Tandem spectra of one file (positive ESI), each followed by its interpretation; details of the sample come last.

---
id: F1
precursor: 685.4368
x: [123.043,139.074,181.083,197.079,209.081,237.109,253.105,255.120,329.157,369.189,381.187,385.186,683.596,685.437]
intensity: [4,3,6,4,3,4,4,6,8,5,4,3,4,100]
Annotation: Unassigned. It comes off at 691 s.

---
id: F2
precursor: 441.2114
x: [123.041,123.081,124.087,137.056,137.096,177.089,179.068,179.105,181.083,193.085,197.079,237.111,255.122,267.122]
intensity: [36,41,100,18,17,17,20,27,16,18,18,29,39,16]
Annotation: Not annotated. It comes off at 694 s.

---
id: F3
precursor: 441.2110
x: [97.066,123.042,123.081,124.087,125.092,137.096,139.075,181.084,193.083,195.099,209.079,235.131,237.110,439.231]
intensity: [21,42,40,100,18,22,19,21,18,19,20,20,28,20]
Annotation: Small ions: 97.066 C6H9O+. It comes off at 695 s.

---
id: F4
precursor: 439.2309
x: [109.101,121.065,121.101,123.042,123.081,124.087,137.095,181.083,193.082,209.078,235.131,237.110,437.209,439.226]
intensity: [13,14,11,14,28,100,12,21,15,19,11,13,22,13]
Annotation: Ranked ion formulas (unconfirmed): C21H36NaO8+ 0.17. Small ions: 109.101 C8H13+. It comes off at 698 s.

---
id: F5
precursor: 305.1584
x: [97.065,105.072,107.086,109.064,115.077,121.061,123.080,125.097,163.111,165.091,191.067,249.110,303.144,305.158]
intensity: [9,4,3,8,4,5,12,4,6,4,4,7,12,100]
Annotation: Neutral losses: C6H12O6 to 125.097. Small ions: 125.097 C8H13O+, 107.086 C8H11+. It comes off at 700 s.

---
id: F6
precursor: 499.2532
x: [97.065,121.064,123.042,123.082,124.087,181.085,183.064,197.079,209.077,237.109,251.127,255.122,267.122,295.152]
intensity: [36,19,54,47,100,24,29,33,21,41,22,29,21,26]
label: ["C6H9O+",null,null,null,null,null,null,null,null,"C11H18NaO4+",null,null,null,null]
Annotation: Ion formula probably C23H40NaO10+. (p = 0.56). It comes off at 701 s.

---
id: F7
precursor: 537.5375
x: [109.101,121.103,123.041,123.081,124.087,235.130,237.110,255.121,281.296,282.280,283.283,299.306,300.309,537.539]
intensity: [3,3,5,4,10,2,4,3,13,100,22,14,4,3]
label: [null,null,null,null,null,null,null,null,"C18H37N2+","C18H36NO+",null,"C18H39N2O+",null,"precursor"]
Annotation: [M+H]+ of C34H68N2O2; a weak lead is N-[2-(hexadecanoylamino)ethyl]hexadecanamide, CCCCCCCCCCCCCCCC(=O)NCCNC(=O)CCCCCCCCCCCCCCC or something close to it. (p = 0.64). It comes off at 702 s.
Ranked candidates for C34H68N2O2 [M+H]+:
N-[2-(hexadecanoylamino)ethyl]hexadecanamide, CCCCCCCCCCCCCCCC(=O)NCCNC(=O)CCCCCCCCCCCCCCC: 0.64
other: 0.36

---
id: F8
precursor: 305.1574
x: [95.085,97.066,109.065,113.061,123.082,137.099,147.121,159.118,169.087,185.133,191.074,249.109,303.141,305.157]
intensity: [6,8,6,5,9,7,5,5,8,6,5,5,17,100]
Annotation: Small ions: 113.061 C6H9O2+. It comes off at 703 s.

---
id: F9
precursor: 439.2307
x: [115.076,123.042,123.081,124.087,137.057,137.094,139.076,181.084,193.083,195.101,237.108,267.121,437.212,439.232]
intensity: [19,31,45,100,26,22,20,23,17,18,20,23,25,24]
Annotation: Ranked ion formulas (unconfirmed): C21H36NaO8+ 0.15. It comes off at 704 s.

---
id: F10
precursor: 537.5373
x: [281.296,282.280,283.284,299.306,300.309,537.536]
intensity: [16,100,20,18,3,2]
label: ["C18H37N2+","C18H36NO+",null,"C18H39N2O+",null,"precursor"]
Annotation: [M+H]+ of C34H68N2O2; a weak lead is N-[2-(hexadecanoylamino)ethyl]hexadecanamide, CCCCCCCCCCCCCCCC(=O)NCCNC(=O)CCCCCCCCCCCCCCC or something close to it. (p = 0.68). It comes off at 707 s.
Ranked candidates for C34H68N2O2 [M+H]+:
N-[2-(hexadecanoylamino)ethyl]hexadecanamide, CCCCCCCCCCCCCCCC(=O)NCCNC(=O)CCCCCCCCCCCCCCC: 0.68
other: 0.32

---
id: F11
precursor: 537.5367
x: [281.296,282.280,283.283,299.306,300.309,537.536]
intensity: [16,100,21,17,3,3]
label: ["C18H37N2+","C18H36NO+",null,"C18H39N2O+",null,"precursor"]
Annotation: [M+H]+ of C34H68N2O2; a weak lead is N-[2-(hexadecanoylamino)ethyl]hexadecanamide, CCCCCCCCCCCCCCCC(=O)NCCNC(=O)CCCCCCCCCCCCCCC or something close to it. Likely class: Fatty Acyls. (p = 0.68). It comes off at 708 s.
Ranked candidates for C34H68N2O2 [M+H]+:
N-[2-(hexadecanoylamino)ethyl]hexadecanamide, CCCCCCCCCCCCCCCC(=O)NCCNC(=O)CCCCCCCCCCCCCCC: 0.68
other: 0.32

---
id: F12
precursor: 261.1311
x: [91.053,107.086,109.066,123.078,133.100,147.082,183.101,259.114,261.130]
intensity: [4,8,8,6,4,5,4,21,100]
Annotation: Ranked ion formulas (unconfirmed): C10H22NaO6+ 0.12. Small ions: 107.086 C8H11+. It comes off at 712 s.

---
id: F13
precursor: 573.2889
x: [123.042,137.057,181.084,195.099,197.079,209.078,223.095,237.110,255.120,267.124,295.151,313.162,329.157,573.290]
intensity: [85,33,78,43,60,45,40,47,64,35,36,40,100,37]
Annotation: Ranked ion formulas (unconfirmed): C26H46NaO12+ 0.11. It comes off at 722 s.

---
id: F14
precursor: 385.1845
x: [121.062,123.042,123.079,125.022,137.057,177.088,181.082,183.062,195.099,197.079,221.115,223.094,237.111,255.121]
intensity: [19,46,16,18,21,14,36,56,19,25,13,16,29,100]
label: ["C6H10NaO+",null,null,null,null,"C9H14NaO2+","C8H14NaO3+","C7H12NaO4+",null,null,"C11H18NaO3+","C10H16NaO4+","C11H18NaO4+",null]
Annotation: Ion formula probably C17H30NaO8+. (p = 0.60). It comes off at 723 s.

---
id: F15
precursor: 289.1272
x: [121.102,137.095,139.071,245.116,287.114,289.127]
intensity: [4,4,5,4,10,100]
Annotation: Ion formula probably C12H18N4NaO3+. This scan alone may not settle the call. It comes off at 723 s.

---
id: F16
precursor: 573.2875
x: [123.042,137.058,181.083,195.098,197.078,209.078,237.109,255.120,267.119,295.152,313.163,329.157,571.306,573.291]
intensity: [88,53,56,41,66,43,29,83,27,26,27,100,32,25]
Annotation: Ranked ion formulas (unconfirmed): C26H46NaO12+ 0.09. It comes off at 729 s.

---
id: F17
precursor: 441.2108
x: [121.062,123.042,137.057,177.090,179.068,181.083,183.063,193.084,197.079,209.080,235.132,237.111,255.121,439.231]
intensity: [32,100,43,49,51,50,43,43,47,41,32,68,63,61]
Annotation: Unknown. It comes off at 729 s.

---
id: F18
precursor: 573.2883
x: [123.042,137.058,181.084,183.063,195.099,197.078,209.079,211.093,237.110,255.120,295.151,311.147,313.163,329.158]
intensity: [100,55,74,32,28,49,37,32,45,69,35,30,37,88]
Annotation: Ranked ion formulas (unconfirmed): C26H46NaO12+ 0.09. It comes off at 733 s.

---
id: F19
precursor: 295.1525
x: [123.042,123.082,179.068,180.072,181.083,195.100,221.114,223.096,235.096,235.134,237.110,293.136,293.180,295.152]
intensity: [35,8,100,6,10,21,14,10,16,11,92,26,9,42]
label: [null,null,"C8H12NaO3+",null,"C8H14NaO3+",null,"C11H18NaO3+",null,"C11H16NaO4+","C14H19O3+",null,null,null,"precursor"]
Annotation: Ion formula probably C14H24NaO5+. (p = 0.80). It comes off at 734 s.
Ranked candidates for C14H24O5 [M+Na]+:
1,2-bis[(4S)-2,2-dimethyl-1,3-dioxolan-4-yl]but-3-en-2-ol, C=CC(O)(CC1COC(C)(C)O1)C1COC(C)(C)O1: 0.16
other: 0.84

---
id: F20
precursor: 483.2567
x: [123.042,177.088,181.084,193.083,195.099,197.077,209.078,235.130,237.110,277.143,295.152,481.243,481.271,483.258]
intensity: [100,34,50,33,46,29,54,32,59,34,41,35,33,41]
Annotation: Ranked ion formulas (unconfirmed): C23H40NaO9+ 0.13. It comes off at 735 s.

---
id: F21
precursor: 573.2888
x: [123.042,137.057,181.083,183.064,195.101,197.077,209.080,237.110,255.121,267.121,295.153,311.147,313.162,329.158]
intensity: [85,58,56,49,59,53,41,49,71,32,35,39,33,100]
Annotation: Ranked ion formulas (unconfirmed): C26H46NaO12+ 0.11. It comes off at 737 s.

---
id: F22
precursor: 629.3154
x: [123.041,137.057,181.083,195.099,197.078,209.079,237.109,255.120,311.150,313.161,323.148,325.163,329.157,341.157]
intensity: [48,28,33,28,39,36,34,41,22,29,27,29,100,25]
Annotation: Ranked ion formulas (unconfirmed): C29H50NaO13+ 0.09. It comes off at 740 s.

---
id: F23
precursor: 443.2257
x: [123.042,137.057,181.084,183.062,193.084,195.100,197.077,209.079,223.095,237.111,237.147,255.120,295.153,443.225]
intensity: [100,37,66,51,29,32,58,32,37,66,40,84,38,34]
label: [null,null,null,"C7H12NaO4+",null,null,"C8H14NaO4+",null,null,null,null,null,"C14H24NaO5+","precursor"]
Annotation: Ion formula probably C20H36NaO9+. This scan alone may not settle the call. (p = 0.70). It comes off at 743 s.

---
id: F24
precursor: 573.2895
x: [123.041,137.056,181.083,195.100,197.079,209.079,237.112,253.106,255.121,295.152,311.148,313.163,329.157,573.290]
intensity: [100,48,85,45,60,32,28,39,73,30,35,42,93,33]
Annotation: Ranked ion formulas (unconfirmed): C26H46NaO12+ 0.08. It comes off at 744 s.

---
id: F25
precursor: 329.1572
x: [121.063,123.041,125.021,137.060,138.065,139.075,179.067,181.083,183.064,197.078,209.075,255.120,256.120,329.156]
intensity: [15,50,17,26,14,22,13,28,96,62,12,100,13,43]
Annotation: Ranked ion formulas (unconfirmed): C14H26NaO7+ 0.10. It comes off at 747 s.

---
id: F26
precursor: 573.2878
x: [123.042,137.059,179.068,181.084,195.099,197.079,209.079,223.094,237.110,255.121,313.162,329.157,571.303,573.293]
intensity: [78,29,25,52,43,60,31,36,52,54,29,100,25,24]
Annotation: Ranked ion formulas (unconfirmed): C26H46NaO12+ 0.10. It comes off at 748 s.

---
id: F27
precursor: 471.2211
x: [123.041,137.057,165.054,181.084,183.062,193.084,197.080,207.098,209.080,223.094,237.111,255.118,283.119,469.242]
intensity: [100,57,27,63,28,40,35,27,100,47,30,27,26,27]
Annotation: Ranked ion formulas (unconfirmed): C21H36NaO10+ 0.09. It comes off at 751 s.

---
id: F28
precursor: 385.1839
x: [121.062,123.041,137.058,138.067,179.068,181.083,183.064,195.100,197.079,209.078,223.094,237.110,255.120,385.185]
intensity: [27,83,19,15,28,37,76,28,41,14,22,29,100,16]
label: ["C6H10NaO+",null,null,null,null,"C8H14NaO3+",null,null,null,null,"C10H16NaO4+","C11H18NaO4+",null,"precursor"]
Annotation: Ion formula probably C17H30NaO8+. (p = 0.60). It comes off at 752 s.

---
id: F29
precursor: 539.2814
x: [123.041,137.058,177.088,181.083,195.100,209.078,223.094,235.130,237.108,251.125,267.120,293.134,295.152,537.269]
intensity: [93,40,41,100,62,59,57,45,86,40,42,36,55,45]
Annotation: Ranked ion formulas (unconfirmed): C26H44NaO10+ 0.12. It comes off at 754 s.

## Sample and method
Species: Homo sapiens
Instrument: maXis
Material: feces (swab extract)
Method: C18 RP-UHPLC, positive ESI, Bruker maXis Impact HD
Extract: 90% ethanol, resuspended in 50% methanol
Dataset: feeding study
Repository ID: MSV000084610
